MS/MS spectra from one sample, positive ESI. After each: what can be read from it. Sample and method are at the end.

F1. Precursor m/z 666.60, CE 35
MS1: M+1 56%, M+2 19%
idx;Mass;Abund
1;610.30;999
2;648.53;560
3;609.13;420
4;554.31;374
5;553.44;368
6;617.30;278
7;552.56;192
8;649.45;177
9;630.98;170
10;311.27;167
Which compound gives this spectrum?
Best ion formula, uncertain: C41H80NO5+. This spectrum alone may not be enough to confirm it. Retention 5864 s.

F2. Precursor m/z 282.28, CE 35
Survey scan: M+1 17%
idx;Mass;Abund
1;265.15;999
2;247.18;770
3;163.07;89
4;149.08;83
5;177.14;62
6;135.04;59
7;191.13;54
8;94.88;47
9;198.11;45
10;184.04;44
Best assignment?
Best ion formula, uncertain: C18H36NO+. This spectrum alone may not be enough to confirm it. Retention 5921 s.

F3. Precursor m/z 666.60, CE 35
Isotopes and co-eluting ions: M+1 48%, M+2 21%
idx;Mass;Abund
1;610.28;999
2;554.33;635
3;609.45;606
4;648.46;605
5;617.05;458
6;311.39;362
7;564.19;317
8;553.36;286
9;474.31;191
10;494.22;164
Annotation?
Best ion formula, uncertain: C41H80NO5+. This spectrum alone may not be enough to confirm it. Retention 5921 s.

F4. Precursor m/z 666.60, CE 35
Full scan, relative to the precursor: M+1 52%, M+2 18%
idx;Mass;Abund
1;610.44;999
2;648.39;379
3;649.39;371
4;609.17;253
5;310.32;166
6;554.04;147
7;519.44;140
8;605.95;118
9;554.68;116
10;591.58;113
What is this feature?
Best ion formula, uncertain: C41H80NO5+. This spectrum alone may not be enough to confirm it. Retention 5841 s.

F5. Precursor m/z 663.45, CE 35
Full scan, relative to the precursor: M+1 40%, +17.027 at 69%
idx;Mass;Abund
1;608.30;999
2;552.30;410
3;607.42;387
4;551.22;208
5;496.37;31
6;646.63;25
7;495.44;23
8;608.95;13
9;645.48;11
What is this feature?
Best ion formula, uncertain: C42H64O4P+. This spectrum alone may not be enough to confirm it. Retention 5897 s.

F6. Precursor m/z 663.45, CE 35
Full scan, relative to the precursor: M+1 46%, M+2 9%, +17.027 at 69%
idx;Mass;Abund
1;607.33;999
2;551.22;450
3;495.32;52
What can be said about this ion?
Best ion formula, uncertain: C42H64O4P+. This spectrum alone may not be enough to confirm it. Retention 5913 s.

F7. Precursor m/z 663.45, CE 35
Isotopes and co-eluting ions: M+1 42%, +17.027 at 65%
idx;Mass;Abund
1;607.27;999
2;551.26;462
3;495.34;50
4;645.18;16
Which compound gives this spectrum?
Best ion formula, uncertain: C42H64O4P+. This spectrum alone may not be enough to confirm it. Retention 5881 s.

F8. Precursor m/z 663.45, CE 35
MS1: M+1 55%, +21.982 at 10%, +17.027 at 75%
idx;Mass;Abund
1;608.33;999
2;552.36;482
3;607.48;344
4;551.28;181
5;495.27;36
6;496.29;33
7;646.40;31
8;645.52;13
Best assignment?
Best ion formula, uncertain: C42H64O4P+. This spectrum alone may not be enough to confirm it. Retention 5837 s.

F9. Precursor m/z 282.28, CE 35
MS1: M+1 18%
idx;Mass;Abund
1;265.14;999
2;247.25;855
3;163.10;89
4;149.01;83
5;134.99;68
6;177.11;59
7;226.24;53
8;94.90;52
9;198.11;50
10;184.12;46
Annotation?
Best ion formula, uncertain: C18H36NO+. This spectrum alone may not be enough to confirm it. Retention 5924 s.

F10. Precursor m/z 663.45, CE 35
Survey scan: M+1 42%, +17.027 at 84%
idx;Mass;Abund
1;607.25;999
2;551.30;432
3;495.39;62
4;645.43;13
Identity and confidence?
Best ion formula, uncertain: C42H64O4P+. This spectrum alone may not be enough to confirm it. Retention 5850 s.

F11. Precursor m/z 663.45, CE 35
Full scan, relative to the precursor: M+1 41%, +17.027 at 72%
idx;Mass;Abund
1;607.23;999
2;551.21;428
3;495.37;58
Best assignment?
Best ion formula, uncertain: C42H64O4P+. This spectrum alone may not be enough to confirm it. Retention 5858 s.

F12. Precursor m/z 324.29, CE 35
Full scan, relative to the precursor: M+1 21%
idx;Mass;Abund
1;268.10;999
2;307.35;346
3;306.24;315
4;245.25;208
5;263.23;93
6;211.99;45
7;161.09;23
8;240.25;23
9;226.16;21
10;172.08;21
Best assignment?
Best ion formula, uncertain: C20H38NO2+. This spectrum alone may not be enough to confirm it. Retention 5892 s.

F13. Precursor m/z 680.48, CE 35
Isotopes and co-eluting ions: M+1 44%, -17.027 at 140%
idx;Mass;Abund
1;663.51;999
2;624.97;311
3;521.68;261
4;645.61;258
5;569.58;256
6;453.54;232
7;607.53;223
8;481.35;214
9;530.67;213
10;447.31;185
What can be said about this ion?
Best ion formula, uncertain: C42H67NO4P+. This spectrum alone may not be enough to confirm it. Retention 5849 s.

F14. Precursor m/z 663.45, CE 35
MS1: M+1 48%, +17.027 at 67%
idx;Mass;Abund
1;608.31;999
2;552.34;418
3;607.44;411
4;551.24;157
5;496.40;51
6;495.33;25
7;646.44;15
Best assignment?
Best ion formula, uncertain: C42H64O4P+. This spectrum alone may not be enough to confirm it. Retention 5932 s.

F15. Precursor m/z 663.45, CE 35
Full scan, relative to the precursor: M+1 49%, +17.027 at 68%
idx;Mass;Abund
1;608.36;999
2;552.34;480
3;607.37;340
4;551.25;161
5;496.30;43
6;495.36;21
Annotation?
Best ion formula, uncertain: C42H64O4P+. This spectrum alone may not be enough to confirm it. Retention 5900 s.

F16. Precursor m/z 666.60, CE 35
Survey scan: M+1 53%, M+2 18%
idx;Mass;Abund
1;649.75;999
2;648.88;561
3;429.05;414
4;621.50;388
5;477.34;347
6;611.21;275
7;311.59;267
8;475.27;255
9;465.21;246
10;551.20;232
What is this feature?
Best ion formula, uncertain: C41H80NO5+. This spectrum alone may not be enough to confirm it. Retention 5924 s.

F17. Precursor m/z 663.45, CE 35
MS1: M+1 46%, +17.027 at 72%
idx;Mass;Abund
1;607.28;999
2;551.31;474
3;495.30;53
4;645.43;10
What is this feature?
Best ion formula, uncertain: C42H64O4P+. This spectrum alone may not be enough to confirm it. Retention 5888 s.

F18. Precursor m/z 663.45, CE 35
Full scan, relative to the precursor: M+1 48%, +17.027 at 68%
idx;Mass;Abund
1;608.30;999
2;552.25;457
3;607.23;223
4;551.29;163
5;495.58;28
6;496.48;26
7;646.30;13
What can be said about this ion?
Best ion formula, uncertain: C42H64O4P+. This spectrum alone may not be enough to confirm it. Retention 5868 s.

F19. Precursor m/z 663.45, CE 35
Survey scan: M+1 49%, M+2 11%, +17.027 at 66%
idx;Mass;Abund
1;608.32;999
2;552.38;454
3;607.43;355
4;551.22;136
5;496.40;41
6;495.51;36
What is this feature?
Best ion formula, uncertain: C42H64O4P+. This spectrum alone may not be enough to confirm it. Retention 5903 s.

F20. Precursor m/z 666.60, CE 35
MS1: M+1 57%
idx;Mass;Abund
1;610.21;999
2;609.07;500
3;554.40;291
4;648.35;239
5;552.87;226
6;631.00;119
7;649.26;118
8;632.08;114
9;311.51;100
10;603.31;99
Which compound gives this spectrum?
Best ion formula, uncertain: C41H80NO5+. This spectrum alone may not be enough to confirm it. Retention 5888 s.

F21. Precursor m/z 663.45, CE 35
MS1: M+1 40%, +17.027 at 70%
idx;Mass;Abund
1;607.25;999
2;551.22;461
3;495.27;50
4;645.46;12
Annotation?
Best ion formula, uncertain: C42H64O4P+. This spectrum alone may not be enough to confirm it. Retention 5916 s.

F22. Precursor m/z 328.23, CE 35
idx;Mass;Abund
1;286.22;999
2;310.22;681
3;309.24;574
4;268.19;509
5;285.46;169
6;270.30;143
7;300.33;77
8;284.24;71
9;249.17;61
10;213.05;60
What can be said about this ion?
Best ion formula, uncertain: C21H30NO2+. This spectrum alone may not be enough to confirm it. The spectrum may be mixed. Retention 5860 s.

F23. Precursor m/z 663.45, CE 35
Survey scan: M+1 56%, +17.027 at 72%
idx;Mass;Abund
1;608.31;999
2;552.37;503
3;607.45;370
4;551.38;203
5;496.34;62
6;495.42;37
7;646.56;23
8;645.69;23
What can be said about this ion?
Best ion formula, uncertain: C42H64O4P+. This spectrum alone may not be enough to confirm it. Retention 5842 s.

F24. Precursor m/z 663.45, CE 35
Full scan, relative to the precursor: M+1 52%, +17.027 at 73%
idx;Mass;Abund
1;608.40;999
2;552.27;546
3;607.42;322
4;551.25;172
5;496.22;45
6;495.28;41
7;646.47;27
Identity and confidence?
Best ion formula, uncertain: C42H64O4P+. This spectrum alone may not be enough to confirm it. Retention 5874 s.

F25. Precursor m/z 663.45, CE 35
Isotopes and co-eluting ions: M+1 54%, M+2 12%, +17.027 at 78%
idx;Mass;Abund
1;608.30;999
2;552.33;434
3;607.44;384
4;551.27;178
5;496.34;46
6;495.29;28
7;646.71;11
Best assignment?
Best ion formula, uncertain: C42H64O4P+. This spectrum alone may not be enough to confirm it. Retention 5928 s.

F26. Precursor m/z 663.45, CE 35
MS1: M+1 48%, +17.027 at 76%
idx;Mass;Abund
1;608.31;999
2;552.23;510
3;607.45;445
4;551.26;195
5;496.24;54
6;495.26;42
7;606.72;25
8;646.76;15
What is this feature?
Best ion formula, uncertain: C42H64O4P+. This spectrum alone may not be enough to confirm it. Retention 5924 s.

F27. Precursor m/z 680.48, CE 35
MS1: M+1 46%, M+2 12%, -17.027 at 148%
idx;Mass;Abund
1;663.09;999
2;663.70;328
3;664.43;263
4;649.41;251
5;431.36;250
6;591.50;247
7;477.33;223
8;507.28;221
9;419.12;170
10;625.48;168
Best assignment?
Best ion formula, uncertain: C42H67NO4P+. This spectrum alone may not be enough to confirm it. Retention 5933 s.

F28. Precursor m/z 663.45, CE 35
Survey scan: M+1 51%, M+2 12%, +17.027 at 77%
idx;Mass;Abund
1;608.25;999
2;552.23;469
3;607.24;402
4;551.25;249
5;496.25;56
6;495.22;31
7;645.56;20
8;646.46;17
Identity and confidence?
Best ion formula, uncertain: C42H64O4P+. This spectrum alone may not be enough to confirm it. Retention 5870 s.

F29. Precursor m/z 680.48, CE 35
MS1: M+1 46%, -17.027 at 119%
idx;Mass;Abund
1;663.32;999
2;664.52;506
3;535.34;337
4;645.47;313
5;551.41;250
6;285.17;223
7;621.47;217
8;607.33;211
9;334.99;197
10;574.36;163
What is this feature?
Best ion formula, uncertain: C42H67NO4P+. This spectrum alone may not be enough to confirm it. Retention 5851 s.

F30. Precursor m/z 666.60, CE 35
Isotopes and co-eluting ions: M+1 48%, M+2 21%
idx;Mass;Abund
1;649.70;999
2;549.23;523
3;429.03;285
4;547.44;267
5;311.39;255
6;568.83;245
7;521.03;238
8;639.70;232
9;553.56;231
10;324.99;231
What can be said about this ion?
Best ion formula, uncertain: C41H80NO5+. This spectrum alone may not be enough to confirm it. Retention 5922 s.

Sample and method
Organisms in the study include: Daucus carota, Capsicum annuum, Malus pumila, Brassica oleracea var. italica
Mass spectrometer: LTQ-FT (Thermo Fisher Scientific)
Sample: isolate: KDRI2022_SE62_KP003; organism: Daucus carota; tissue: root
Data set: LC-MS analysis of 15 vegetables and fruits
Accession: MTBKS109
